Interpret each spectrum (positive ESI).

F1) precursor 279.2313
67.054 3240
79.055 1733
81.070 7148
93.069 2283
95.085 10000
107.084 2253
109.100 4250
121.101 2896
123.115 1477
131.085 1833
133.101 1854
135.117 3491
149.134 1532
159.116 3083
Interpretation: Probably FA 18:3, C18H30O2, as [M+H]+. RT 298 s.
Assigned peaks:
  135.117: C10H15+
  133.101: C10H13+
  131.085: C10H11+
  123.115: C9H15+
  121.101: C9H13+
  109.100: C8H13+
  95.085: C7H11+
  93.069: C7H9+
  81.070: C6H9+
  67.054: C5H7+

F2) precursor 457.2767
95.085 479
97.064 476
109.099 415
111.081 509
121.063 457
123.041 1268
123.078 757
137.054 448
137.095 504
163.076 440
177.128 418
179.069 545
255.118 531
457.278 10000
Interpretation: By mass alone: 97.064 C6H9O+, 95.085 C7H11+. RT 309 s.

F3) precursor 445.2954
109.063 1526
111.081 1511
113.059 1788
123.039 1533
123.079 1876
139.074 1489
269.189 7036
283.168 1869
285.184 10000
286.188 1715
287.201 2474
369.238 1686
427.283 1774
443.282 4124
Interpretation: Best ion formula, uncertain: C27H41O5+. RT 281 s.
Assigned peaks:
  427.283: C27H39O4+
  285.184: C19H25O2+
  283.168: C19H23O2+
  269.189: C19H25O+
  139.074: C8H11O2+
  113.059: C6H9O2+
  111.081: C7H11O+

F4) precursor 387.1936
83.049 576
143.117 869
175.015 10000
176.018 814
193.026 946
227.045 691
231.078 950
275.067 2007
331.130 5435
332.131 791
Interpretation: Best ion formula, uncertain: C19H32O6P+. RT 270 s.
Assigned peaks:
  331.130: C15H24O6P+
  275.067: C11H16O6P+
  231.078: C10H16O4P+
  227.045: C10H12O4P+
  193.026: C6H10O5P+
  175.015: C6H8O4P+
  83.049: C5H7O+
Structure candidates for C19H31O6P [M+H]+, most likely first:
  CC(C)(C)c1ccc(OP2(=O)OCC(CO)(CO)CO2)c(C(C)(C)C)c1 (in silico) 0.18
  something else 0.82

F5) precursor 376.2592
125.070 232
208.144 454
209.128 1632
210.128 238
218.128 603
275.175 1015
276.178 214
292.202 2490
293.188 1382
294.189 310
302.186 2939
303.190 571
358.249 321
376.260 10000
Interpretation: Likely CC(C)(C)C(=O)Nc1cc(NC(=O)C(C)(C)C)cc(NC(=O)C(C)(C)C)c1 (C21H33N3O3, [M+H]+). Class: Benzene and substituted derivatives. RT 266 s.
Assigned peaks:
  376.260: C21H34N3O3+ (precursor)
  358.249: C21H32N3O2+
  275.175: C16H23N2O2+ (piece *c1cc(NC(=O)C(C)(C)C)cc(NC(=O)C(C)(C)C)c1)
  218.128: C12H16N3O+
  209.128: C11H17N2O2+
  208.144: C11H18N3O+
  125.070: C6H9N2O+
Structure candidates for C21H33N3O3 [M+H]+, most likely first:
  CC(C)(C)C(=O)Nc1cc(NC(=O)C(C)(C)C)cc(NC(=O)C(C)(C)C)c1 0.71
  something else 0.29

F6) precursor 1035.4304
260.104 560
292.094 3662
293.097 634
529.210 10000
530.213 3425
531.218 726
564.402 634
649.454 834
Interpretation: The ion is C64H60N4NaO8+. Much of the strong signal is not assigned to this ion. RT 298 s.

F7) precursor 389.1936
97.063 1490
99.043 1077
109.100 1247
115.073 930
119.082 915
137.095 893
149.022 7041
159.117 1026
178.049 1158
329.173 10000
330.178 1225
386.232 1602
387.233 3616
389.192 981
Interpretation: Likely formula C20H30O6 ([M+Na]+, ion C20H30NaO6+). RT 253 s.
Assigned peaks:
  389.192: C20H30NaO6+ (precursor)
  159.117: C12H15+
  149.022: C8H5O3+
  137.095: C9H13O+
  109.100: C8H13+
  99.043: C5H7O2+
  97.063: C6H9O+

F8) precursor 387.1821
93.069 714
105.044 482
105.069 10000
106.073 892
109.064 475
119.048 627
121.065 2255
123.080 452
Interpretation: Likely formula C22H26O6 ([M+H]+, ion C22H27O6+). RT 255 s.
Assigned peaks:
  121.065: C8H9O+
  119.048: C8H7O+
  109.064: C7H9O+
  105.069: C8H9+
  93.069: C7H9+
Structure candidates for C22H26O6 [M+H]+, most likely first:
  Cc1ccc(C2OC3COC(c4ccc(C)cc4)OC3C(C(O)CO)O2)cc1 0.51
  Cc1ccc(C2OCC(C3OC(c4ccc(C)cc4)OC3C(O)CO)O2)cc1 0.05
  Cc1ccc(C2OCC(C(O)C(O)C3COC(c4ccc(C)cc4)O3)O2)cc1 0.04
  something else 0.40

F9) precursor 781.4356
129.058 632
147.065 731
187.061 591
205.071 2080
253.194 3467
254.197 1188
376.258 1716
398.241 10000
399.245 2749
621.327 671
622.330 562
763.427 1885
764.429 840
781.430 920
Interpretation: Best ion formula, uncertain: C41H65O14+. A better scan would help confirm this. Much of the strong signal is not assigned to this ion. RT 267 s.

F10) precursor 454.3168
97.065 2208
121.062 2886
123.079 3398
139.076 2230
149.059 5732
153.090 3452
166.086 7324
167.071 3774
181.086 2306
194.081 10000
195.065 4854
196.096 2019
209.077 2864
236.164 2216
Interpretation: Best ion formula, uncertain: C26H40N5O2+. RT 328 s.
Assigned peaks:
  236.164: C14H22NO2+
  195.065: C11H7N4+
  166.086: C9H12NO2+
  153.090: C9H13O2+
  149.059: C9H9O2+
  97.065: C6H9O+

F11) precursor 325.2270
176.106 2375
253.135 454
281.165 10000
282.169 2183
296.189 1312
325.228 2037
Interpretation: Best ion formula, uncertain: C21H29N2O+. A better scan would help confirm this. RT 311 s.

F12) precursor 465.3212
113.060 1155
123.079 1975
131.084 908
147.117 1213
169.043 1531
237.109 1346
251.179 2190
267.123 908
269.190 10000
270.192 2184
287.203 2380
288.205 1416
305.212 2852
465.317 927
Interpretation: By mass alone: 113.060 C6H9O2+. RT 244 s.

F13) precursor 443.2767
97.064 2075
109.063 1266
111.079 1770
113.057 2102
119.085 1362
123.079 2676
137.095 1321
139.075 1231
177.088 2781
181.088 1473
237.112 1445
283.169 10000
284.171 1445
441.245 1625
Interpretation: Best ion formula, uncertain: C27H39O5+. A better scan would help confirm this. RT 287 s.
Assigned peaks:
  283.169: C19H23O2+
  237.112: C13H17O4+
  139.075: C8H11O2+
  137.095: C9H13O+
  119.085: C9H11+
  111.079: C7H11O+
  97.064: C6H9O+

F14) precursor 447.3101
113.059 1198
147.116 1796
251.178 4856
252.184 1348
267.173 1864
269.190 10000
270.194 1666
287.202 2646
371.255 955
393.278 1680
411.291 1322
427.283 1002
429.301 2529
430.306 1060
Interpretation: Best ion formula, uncertain: C27H43O5+. A better scan would help confirm this. RT 249 s.

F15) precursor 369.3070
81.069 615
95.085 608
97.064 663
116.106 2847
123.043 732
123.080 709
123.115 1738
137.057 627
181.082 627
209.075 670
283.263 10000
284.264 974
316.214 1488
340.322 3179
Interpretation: By mass alone: 95.085 C7H11+, 81.069 C6H9+. RT 304 s.

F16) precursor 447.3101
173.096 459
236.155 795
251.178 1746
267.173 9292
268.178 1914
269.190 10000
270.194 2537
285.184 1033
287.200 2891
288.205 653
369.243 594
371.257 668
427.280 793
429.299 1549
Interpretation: Best ion formula, uncertain: C27H43O5+. Much of the strong signal is not assigned to this ion. RT 272 s.

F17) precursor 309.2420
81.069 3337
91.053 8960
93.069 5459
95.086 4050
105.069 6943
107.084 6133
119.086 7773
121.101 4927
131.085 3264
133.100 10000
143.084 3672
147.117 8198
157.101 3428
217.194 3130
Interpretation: Tentatively the lipid FA 18:3;O methyl ester (C19H32O3, [M+H]+). RT 288 s.
Assigned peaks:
  217.194: C16H25+
  157.101: C12H13+
  147.117: C11H15+
  143.084: C11H11+
  133.100: C10H13+
  131.085: C10H11+
  121.101: C9H13+
  119.086: C9H11+
  105.069: C8H9+
  95.086: C7H11+
  93.069: C7H9+
  91.053: C7H7+
  81.069: C6H9+

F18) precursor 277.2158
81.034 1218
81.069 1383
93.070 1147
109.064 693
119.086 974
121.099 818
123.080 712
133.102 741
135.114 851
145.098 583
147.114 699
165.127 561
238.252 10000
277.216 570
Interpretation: Likely formula C18H28O2 ([M+H]+, ion C18H29O2+). Much of the strong signal is not assigned to this ion. RT 313 s.

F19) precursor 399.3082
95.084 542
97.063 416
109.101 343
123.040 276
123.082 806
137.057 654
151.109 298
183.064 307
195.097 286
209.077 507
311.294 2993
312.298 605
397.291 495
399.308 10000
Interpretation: By mass alone: 109.101 C8H13+. RT 328 s.

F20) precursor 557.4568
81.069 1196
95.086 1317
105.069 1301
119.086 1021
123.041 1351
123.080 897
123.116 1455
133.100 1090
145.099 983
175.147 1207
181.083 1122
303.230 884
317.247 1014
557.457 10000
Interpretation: Best ion formula, uncertain: C36H61O4+. RT 300 s.
Assigned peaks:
  557.457: C36H61O4+ (precursor)
  317.247: C21H33O2+
  303.230: C20H31O2+
  175.147: C13H19+
  133.100: C10H13+
  123.116: C9H15+
  119.086: C9H11+
  105.069: C8H9+
  81.069: C6H9+

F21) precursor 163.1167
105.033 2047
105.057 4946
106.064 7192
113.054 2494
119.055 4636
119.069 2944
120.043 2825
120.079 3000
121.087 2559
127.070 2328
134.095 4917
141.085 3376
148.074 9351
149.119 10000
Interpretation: No confident match or formula. RT 311 s.

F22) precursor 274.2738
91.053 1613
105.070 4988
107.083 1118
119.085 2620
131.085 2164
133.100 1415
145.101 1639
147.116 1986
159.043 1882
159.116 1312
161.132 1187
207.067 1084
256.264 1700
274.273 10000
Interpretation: The ion is C16H36NO2+. RT 246 s.

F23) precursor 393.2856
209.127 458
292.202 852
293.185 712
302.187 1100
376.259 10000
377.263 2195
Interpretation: Tentatively CC(C)(C)C(=O)Nc1cc(NC(=O)C(C)(C)C)cc(NC(=O)C(C)(C)C)c1 (C21H33N3O3, [M+NH4]+). Class: Benzene and substituted derivatives. RT 266 s.
Assigned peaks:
  376.259: C21H34N3O3+
  302.187: C19H26O3+•
  293.185: C16H25N2O3+
  209.127: C11H17N2O2+
Structure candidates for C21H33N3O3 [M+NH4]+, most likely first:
  CC(C)(C)C(=O)Nc1cc(NC(=O)C(C)(C)C)cc(NC(=O)C(C)(C)C)c1 0.67
  N-[3,5-bis(2-methylbutanoylamino)phenyl]-2-methylbutanamide, CCC(C)C(=O)Nc1cc(NC(=O)C(C)CC)cc(NC(=O)C(C)CC)c1 0.05
  something else 0.28

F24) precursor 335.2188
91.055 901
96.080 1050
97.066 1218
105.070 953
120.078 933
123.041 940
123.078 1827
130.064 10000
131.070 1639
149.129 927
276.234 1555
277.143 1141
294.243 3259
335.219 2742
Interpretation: Best ion formula, uncertain: C18H32NaO4+. This ion alone may not settle the call. Much of the strong signal is not assigned to this ion. RT 257 s.

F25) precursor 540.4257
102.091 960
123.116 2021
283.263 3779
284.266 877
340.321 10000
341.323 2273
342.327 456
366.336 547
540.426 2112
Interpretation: Likely formula C31H57NO6 ([M+H]+, ion C31H58NO6+). Class: Fatty Acyls. RT 320 s.
Assigned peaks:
  540.426: C31H58NO6+ (precursor)
  366.336: C23H44NO2+
  340.321: C21H42NO2+
  283.263: C18H35O2+
  123.116: C9H15+
  102.091: C5H12NO+
Structure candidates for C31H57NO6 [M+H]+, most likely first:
  CCCCCCCCCCCCCCCC(=O)OCCN1C(C)(C)CC(OC(=O)CCC(=O)O)CC1(C)C (in silico) 0.23
  something else 0.77

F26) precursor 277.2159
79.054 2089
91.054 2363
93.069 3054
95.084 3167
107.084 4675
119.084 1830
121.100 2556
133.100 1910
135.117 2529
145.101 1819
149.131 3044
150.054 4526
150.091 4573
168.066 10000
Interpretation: The ion is C18H29O2+. RT 275 s.

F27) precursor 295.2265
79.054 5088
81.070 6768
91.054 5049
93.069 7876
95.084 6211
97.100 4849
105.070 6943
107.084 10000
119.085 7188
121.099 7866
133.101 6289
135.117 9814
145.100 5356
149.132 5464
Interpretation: The ion is C18H31O3+. RT 276 s.
Assigned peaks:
  149.132: C11H17+
  145.100: C11H13+
  135.117: C10H15+
  133.101: C10H13+
  119.085: C9H11+
  105.070: C8H9+
  97.100: C7H13+
  95.084: C7H11+
  93.069: C7H9+
  91.054: C7H7+
  81.070: C6H9+
  79.054: C6H7+

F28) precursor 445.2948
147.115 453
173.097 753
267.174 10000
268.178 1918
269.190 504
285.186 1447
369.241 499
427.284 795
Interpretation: Likely formula C27H40O5 ([M+H]+, ion C27H41O5+). A better scan would help confirm this. RT 251 s.
Assigned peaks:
  427.284: C27H39O4+
  369.241: C24H33O3+
  269.190: C19H25O+
  267.174: C19H23O+
  147.115: C11H15+

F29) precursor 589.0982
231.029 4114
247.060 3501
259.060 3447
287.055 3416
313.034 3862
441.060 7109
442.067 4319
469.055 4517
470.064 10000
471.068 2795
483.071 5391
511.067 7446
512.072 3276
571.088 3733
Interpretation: The ion is C30H21O13+. Class: Naphthopyrans. RT 277 s.
Assigned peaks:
  483.071: C27H15O9+
  442.067: C25H14O8+•
  441.060: C25H13O8+
  313.034: C16H9O7+
  287.055: C15H11O6+
  259.060: C14H11O5+
  247.060: C13H11O5+
  231.029: C12H7O5+

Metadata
Organism or sample type: Monocillium ligusticum
Instrument: impact HD
Preparation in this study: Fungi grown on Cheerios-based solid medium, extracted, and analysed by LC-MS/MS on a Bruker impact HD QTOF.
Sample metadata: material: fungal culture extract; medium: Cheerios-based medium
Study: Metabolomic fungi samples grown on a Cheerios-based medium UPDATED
